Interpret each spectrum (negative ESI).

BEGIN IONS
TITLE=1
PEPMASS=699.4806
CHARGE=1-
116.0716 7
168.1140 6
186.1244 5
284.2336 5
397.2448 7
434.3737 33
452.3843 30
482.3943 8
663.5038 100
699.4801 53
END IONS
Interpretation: Mass differences fit HCl to 663.5038. Retention 4.0 min. Energy setting: 35.

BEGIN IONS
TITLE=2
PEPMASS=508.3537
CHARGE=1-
78.9584 63 O3P-
140.0109 100 C2H7NO4P-
174.9549 10
304.9105 9
310.9525 8
411.9468 8
441.3085 9 C25H46O4P- (loss of C4H5N)
470.3577 8
490.5036 8
END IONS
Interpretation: Tentatively CC(C)CCCC(C)C1CCC2C3CC=C4CC(OP(=O)(O)OCCN)CCC4(C)C3CCC12C or a related isomer (C29H52NO4P, [M-H]-). (p = 0.62). Retention 3.9 min. Energy setting: 35.
Chance of each structure for C29H52NO4P [M-H]-: 0.32 CC(C)CCCC(C)C1CCC2C3CC=C4CC(OP(=O)(O)OCCN)CCC4(C)C3CCC12C | 0.68 something else

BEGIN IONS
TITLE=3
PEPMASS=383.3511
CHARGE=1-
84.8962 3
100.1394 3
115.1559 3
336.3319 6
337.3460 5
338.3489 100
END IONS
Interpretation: Ion formula C24H47O3-; adduct and structure open. This scan alone may not settle the call. Some main peaks are unassigned, so the spectrum may be mixed. Retention 4.0 min. Energy setting: 35.

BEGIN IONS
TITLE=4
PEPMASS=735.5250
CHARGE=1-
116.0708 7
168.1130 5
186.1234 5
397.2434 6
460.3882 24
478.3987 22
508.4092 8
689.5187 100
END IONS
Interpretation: Mass differences fit CH2O2 to 689.5187. Tentative formulas, best first: C40H71N4O8-, score 0.11. Retention 3.9 min. Energy setting: 35.

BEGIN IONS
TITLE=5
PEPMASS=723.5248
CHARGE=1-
130.0875 6 C6H12NO2-
168.1145 5 C8H14N3O-
186.1251 5 C8H16N3O2-
282.2808 4
351.3026 4
411.2625 6 C20H35N4O5-
434.3764 31 C26H48N3O2-
452.3872 32
482.3980 15
677.5248 100 C38H69N4O6- (loss of CH2O2)
END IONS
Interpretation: Ion formula probably C39H71N4O8-. (p = 0.61). Retention 4.0 min. Energy setting: 35.

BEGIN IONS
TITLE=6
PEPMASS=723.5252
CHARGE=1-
116.0719 5 C5H10NO2-
168.1146 6 C8H14N3O-
186.1251 5 C8H16N3O2-
282.2809 4
351.3028 4
411.2624 6 C20H35N4O5-
434.3763 32 C26H48N3O2-
452.3872 34
482.3982 14
677.5249 100 C38H69N4O6- (loss of CH2O2)
END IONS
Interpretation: Ion formula probably C39H71N4O8-. (p = 0.61). Retention 4.0 min. Energy setting: 35.

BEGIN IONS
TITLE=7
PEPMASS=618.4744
84.8899 4
122.0645 5 C4H12NOS-
350.2363 17 C17H36NO4S-
392.2480 6 C19H38NO5S-
400.1256 5
482.2966 12
488.3644 5
572.3452 12
618.4724 100 precursor
END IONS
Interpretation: Ion formula probably C34H68NO6S-. This scan alone may not settle the call. (p = 0.76). Retention 4.1 min. Energy setting: 35.

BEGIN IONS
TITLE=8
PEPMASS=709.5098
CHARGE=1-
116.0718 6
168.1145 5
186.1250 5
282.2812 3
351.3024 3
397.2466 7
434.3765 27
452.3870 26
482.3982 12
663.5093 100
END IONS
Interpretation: Tentative formulas, best first: C38H69N4O8-, score 0.09. Retention 4.0 min. Energy setting: 35.

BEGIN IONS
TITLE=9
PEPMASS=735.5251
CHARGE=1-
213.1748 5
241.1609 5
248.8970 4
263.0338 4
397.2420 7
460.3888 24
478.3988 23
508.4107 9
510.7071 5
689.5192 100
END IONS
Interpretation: Mass differences fit CH2O2 to 689.5192. Tentative formulas, best first: C40H71N4O8-, score 0.14. Retention 4.1 min. Energy setting: 35.

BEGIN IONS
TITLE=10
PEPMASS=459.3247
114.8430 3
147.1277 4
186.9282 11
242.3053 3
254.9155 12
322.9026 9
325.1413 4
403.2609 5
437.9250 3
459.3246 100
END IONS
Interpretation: Ion formula probably C32H43O2-. This ion alone may not settle the call. Retention 4.1 min. Energy setting: 35.

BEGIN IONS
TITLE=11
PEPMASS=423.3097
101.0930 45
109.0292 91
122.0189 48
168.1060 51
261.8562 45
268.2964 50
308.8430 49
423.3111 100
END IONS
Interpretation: Ion formula probably C25H43O5-. This scan alone may not settle the call. Retention 4.1 min. Energy setting: 35.

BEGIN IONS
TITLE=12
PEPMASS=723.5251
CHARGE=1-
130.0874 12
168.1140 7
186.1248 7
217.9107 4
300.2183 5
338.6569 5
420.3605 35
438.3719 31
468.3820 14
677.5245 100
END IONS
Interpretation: Tentative formulas, best first: C39H71N4O8-, score 0.11. Retention 3.9 min. Energy setting: 35.

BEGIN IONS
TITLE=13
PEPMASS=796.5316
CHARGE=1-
96.9690 7 H2O4P-
228.9915 4 C8H6O6P-
285.3251 4
312.2050 4
320.6583 4
347.7079 4
435.1840 5
555.5045 4
634.4789 27 C34H69NO7P-
796.5314 100 precursor
END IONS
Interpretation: C40H79NO12P-; most likely C40H80NO12P as [M-H]-. No structure assigned. Likely class: Sphingolipids. This scan alone may not settle the call. (p = 0.82). Retention 4.0 min. Energy setting: 35.

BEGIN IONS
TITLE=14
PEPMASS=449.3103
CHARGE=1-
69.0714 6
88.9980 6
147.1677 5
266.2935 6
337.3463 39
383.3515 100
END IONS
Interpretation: Tentative formulas, best first: C24H49O3S2-, score 0.10. Retention 4.0 min. Energy setting: 35.

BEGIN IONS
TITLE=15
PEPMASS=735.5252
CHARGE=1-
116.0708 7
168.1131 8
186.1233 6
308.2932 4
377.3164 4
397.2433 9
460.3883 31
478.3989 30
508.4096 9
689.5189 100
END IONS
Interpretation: Mass differences fit CH2O2 to 689.5189. Tentative formulas, best first: C40H71N4O8-, score 0.18. Retention 4.0 min. Energy setting: 35.

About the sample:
Organism or sample type: Homo sapiens
Acquired on: Obitrap ID-X Tribrid
Run details: method: HILIC, negative ESI, metabolomics; decomposition stage: Skeletonised; time: 219 days post-mortem; clinical group: deceased body donor; material: tibial bone
Study: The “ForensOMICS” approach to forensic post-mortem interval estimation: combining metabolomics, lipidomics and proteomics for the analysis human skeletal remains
